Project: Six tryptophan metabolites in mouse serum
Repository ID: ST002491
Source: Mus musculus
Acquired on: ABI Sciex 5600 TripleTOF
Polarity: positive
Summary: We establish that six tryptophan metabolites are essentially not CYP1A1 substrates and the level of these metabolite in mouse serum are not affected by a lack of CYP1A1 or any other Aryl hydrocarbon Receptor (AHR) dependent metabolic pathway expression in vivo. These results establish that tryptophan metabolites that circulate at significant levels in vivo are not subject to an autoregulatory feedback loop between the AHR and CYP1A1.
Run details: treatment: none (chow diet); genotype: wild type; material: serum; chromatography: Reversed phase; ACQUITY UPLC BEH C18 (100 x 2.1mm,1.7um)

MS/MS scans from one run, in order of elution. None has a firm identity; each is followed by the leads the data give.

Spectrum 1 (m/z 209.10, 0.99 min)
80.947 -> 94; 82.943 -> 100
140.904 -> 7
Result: Reads as inorganic or metal-containing ion. Estimated probability 0.80.

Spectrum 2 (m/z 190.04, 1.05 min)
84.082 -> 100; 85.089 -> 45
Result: Reads as inorganic or metal-containing ion. A better scan would help confirm this. Estimated probability 0.78.

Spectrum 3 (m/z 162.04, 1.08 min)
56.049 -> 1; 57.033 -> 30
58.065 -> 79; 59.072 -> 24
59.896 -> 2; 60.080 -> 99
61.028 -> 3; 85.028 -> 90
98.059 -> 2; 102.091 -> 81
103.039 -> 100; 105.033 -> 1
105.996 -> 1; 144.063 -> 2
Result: By mass alone: 103.039 C4H7O3+, 85.028 C4H5O2+, 58.065 C3H8N+, 57.033 C3H5O+. Often a marker: 85.028 (the acylcarnitine marker); isomers are possible. Formula: undetermined. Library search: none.

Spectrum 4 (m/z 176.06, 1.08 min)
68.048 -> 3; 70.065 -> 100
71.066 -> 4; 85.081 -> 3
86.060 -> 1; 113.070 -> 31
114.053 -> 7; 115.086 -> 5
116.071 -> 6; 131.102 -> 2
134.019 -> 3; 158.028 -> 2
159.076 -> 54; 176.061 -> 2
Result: Reads as inorganic or metal-containing ion. A better scan would help confirm this. Estimated probability 0.78.

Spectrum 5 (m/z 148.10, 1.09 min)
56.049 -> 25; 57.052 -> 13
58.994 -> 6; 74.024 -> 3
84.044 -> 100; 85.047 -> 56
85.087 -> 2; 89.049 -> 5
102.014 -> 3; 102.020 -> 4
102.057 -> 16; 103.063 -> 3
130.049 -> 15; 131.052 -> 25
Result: Reads as inorganic or metal-containing ion. A better scan would help confirm this. Estimated probability 0.78.

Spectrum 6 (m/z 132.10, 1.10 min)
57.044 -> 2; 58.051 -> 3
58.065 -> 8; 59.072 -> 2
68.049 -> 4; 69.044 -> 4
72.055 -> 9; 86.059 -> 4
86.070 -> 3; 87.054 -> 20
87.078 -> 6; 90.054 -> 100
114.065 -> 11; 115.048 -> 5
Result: By mass alone: 58.065 C3H8N+. Formula: undetermined. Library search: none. The spectrum may be mixed.

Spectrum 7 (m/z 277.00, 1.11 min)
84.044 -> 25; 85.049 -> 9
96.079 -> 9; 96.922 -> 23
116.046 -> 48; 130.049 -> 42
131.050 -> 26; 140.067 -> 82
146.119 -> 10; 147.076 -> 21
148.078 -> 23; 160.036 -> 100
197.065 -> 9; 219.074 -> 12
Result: Reads as inorganic or metal-containing ion. A better scan would help confirm this. Estimated probability 0.78.

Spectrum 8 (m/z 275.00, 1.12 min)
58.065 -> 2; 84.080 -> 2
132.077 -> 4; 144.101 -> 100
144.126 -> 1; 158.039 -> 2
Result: Reads as inorganic or metal-containing ion. A better scan would help confirm this. Estimated probability 0.78.

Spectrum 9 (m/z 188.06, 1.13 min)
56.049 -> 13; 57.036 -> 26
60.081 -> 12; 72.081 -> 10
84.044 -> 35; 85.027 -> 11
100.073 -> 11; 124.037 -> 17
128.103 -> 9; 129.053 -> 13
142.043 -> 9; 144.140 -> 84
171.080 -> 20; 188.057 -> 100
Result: Reads as inorganic or metal-containing ion. A better scan would help confirm this. Estimated probability 0.78.

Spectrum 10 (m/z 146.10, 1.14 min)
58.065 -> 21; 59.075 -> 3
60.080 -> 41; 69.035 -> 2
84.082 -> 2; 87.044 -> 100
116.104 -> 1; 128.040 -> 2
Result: Reads as inorganic or metal-containing ion. A better scan would help confirm this. Estimated probability 0.78.

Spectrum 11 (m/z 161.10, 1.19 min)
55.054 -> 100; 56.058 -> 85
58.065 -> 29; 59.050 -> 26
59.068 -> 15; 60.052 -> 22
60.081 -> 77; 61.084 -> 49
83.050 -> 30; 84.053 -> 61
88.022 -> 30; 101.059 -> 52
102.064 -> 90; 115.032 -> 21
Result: Reads as inorganic or metal-containing ion. A better scan would help confirm this. Estimated probability 0.78.

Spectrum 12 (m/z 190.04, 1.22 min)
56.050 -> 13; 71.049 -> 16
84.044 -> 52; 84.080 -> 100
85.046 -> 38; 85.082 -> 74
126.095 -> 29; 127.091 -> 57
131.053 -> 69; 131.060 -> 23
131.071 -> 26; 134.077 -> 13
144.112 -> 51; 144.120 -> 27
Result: Reads as inorganic or metal-containing ion. A better scan would help confirm this. Estimated probability 0.78.

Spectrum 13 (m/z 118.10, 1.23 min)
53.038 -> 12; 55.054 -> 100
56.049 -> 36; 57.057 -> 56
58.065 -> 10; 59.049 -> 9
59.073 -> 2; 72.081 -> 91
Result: By mass alone: 59.049 C3H7O+. Formula: undetermined. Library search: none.

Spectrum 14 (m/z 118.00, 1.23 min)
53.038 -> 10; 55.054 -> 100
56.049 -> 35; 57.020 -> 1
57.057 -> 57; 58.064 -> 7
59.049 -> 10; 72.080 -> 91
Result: Reads as inorganic or metal-containing ion. A better scan would help confirm this. Estimated probability 0.78.

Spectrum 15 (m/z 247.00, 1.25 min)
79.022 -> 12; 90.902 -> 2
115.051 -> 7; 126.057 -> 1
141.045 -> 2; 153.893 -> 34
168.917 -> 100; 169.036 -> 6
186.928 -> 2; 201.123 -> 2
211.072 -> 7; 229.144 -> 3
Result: Reads as inorganic or metal-containing ion. A better scan would help confirm this. Estimated probability 0.78.
